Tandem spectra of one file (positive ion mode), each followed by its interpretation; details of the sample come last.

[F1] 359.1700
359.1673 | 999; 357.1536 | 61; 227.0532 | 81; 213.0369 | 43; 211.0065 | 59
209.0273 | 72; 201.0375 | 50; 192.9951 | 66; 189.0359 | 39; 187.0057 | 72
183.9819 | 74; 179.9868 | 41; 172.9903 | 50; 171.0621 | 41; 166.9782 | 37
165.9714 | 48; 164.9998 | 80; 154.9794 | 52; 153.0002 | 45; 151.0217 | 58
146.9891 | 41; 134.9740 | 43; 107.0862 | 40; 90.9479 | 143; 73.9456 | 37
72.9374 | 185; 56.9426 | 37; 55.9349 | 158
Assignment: Likely iron adduct ion: FeC17H35O2S+. A better scan would help confirm this. Observed at 7.8 min.

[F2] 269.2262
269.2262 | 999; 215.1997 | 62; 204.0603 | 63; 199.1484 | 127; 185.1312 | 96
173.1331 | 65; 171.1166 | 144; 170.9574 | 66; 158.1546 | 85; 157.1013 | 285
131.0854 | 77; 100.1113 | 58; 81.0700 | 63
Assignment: Tentatively the lipid FA 20:4 (C20H32O2, [M+H-2H2O]+). Observed at 7.8 min.
Fragment ions: 269.2262 = C20H29+ precursor; 199.1484 = C15H19+ loss of C5H10; 173.1331 = C13H17+ loss of C7H12; 171.1166 = C13H15+ loss of C7H14; 157.1013 = C12H13+; 131.0854 = C10H11+; 81.0700 = C6H9+

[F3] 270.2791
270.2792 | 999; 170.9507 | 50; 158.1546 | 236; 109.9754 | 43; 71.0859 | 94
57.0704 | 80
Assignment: Ion C17H36NO+, likely [M+H]+ of C17H35NO; structure open. Observed at 7.8 min.
Ranked candidates for C17H35NO [M+H]+: 7-methyl-N-octyloctanamide, CCCCCCCCNC(=O)CCCCCC(C)C 0.23; N-octylnonanamide, CCCCCCCCNC(=O)CCCCCCCC 0.09; Capsi-amide, CC(=O)NCCCCCCCCCCCCC(C)C 0.07; not listed 0.61
Fragment ions: 270.2792 = C17H36NO+ precursor; 158.1546 = C9H20NO+; 71.0859 = C5H11+; 57.0704 = C4H9+

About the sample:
Source: Mus musculus
Instrument: Q Exactive
Preparation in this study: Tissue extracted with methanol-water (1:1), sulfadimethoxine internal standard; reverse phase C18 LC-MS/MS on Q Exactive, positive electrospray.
Sample metadata: material: ileum; method: reverse phase C18, positive ESI, Q Exactive; extract: methanol-water (1:1)
Data set: ABX 3D Mouse Plates 1-16
